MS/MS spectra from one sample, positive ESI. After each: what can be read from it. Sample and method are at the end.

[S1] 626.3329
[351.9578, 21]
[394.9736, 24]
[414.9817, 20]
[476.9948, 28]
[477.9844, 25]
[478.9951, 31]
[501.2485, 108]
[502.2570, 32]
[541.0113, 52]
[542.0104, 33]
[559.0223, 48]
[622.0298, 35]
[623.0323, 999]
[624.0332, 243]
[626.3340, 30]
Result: Best ion formula, uncertain: C31H44N7O7+. Some main peaks are unassigned, so the spectrum may be mixed. Eluted at 5.1 min.

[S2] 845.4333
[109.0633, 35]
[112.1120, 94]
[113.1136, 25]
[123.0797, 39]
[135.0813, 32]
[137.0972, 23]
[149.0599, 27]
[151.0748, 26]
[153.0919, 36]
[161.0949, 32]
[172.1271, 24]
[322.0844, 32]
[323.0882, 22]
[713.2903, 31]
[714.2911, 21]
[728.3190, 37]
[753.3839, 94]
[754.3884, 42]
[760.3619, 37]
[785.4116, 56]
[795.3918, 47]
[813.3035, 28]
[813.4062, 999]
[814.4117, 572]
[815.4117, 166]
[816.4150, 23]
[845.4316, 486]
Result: Likely formula C46H60N4O11 ([M+H]+, ion C46H61N4O11+). Eluted at 5.4 min.
Peaks: 845.4316: C46H61N4O11+ precursor; 813.4062: C45H57N4O10+ (loss of CH4O); 785.4116: C44H57N4O9+ (loss of C2H4O2); 112.1120: C7H14N+
Possible structures for C46H60N4O11 [M+H]+ (probability): C=C1C=CC=C(C)C(=O)Nc2c(O)c3c(O)c(C)c4c(c3c3c2=NC2(CCN(CC(C)C)CC2)N=3)C(=O)C(C)(OC=CC(OC)C(C)C(OC(C)=O)C(C)C(O)C(C)C1O)O4: 6%; COC1C=COC2(C)Oc3c(C)c(O)c4c(c3C2=O)C2=NC3(CCN(CC(C)C)CC3)NC2=C(NC(=O)C(C)=CC=CC(C)C(O)C(C)C(=O)C(C)C(OC(C)=O)C1C)C4=O (in silico): 5%; COC1C=COC2(C)Oc3c(C)c(O)c4c(O)c(c5c(c4c3C2=O)NC2(CCN(CC(C)C)CC2)N=5)=NC(=O)C(C)=CC=CC(C)=C(O)C(C)C(O)C(C)C(OC(C)=O)C1C: 4%; COC1C=COC2(C)Oc3c(C)c(O)c4c(O)c(c5c(c4c3C2=O)=NC2(CCN(CC(C)C)CC2)N=5)NC(=O)C(C)=CC=CC(C)C(O)C(C)C(=O)C(C)C(OC(C)=O)C1C: 4%; other: 81%

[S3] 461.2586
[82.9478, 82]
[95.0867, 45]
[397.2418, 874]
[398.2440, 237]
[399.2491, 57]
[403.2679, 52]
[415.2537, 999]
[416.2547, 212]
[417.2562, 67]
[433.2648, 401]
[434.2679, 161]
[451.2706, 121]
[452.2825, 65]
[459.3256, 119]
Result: Neutral losses: CH2O2 to 415.2537, CH2O2 + H2O to 397.2418. Tentative formulas, best first: C24H37N4O3S+ 0.35. Eluted at 6.8 min.

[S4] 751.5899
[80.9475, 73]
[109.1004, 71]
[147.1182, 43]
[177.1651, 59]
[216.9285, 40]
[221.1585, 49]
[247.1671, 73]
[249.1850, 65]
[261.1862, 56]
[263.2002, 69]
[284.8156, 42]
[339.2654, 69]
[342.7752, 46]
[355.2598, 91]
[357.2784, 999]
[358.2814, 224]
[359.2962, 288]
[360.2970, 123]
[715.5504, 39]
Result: [M+H]+ of C48H78O6; a weak lead is CC(CCC(=O)O)C1CCC2C3CCC4CC(OC(=O)CCC(C)C5CCC6C7CCC8CC(O)CCC8(C)C7CC(O)C56C)CCC4(C)C3CCC12C or something close to it. This scan alone may not settle the call. Eluted at 9.6 min.
Peaks: 357.2784: C24H37O2+; 263.2002: C17H27O2+; 249.1850: C16H25O2+; 109.1004: C8H13+
Possible structures for C48H78O6 [M+H]+ (probability): CC(CCC(=O)O)C1CCC2C3CCC4CC(OC(=O)CCC(C)C5CCC6C7CC(O)C8CC(O)CCC8(C)C7CCC56C)CCC4(C)C3CCC12C: 9%; CC(CCC(=O)OC1CCC2(C)C(CCC3C2CC(O)C2(C)C(C(C)CCC(=O)O)CCC32)C1)C1CCC2C3CCC4CC(O)CCC4(C)C3CCC12C: 6%; CC(CCC(=O)O)C1CCC2C3CCC4CC(OC(=O)CCC(C)C5CCC6C7CCC8CC(O)CCC8(C)C7CC(O)C56C)CCC4(C)C3CCC12C: 5%; CC(CCC(=O)OC1CCC2(C)C(C1)CC(O)C1C2CCC2(C)C(C(C)CCC(=O)O)CCC12)C1CCC2C3CCC4CC(O)CCC4(C)C3CCC12C (in silico): 5%; CC(CCC(=O)O)C1CCC2C3CCC4CC(OC(=O)CCC(C)C5CCC6C7C(O)CC8CC(O)CCC8(C)C7CCC56C)CCC4(C)C3CCC12C: 4%; other: 71%

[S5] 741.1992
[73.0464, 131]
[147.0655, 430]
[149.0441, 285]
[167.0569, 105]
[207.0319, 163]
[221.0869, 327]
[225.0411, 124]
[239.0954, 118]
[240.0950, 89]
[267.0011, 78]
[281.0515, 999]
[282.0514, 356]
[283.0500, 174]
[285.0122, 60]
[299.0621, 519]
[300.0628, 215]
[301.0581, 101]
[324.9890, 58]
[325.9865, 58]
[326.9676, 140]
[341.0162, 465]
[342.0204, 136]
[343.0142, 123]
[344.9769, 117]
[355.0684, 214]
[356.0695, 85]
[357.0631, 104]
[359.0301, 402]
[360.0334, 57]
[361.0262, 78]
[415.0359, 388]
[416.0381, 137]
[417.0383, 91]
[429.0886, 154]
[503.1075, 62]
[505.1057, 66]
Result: By mass alone: 167.0569 C6H7N4O2+, 147.0655 C6H11O4+. Eluted at 9.7 min.

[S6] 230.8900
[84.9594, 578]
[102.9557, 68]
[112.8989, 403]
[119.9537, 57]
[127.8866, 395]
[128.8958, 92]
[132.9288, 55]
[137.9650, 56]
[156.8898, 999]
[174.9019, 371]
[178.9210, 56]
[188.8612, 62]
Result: Reads as inorganic or metal-containing ion. Eluted at 12.3 min.

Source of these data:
Source: Homo sapiens
Instrument: maXis
Preparation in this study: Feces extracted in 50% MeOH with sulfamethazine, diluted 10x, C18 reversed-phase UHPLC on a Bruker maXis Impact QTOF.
Treatment: with buffer
Clinical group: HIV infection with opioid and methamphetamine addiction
Method: C18 RP-UHPLC, Bruker maXis Impact
Extract: 50% methanol
Material: feces
Dataset: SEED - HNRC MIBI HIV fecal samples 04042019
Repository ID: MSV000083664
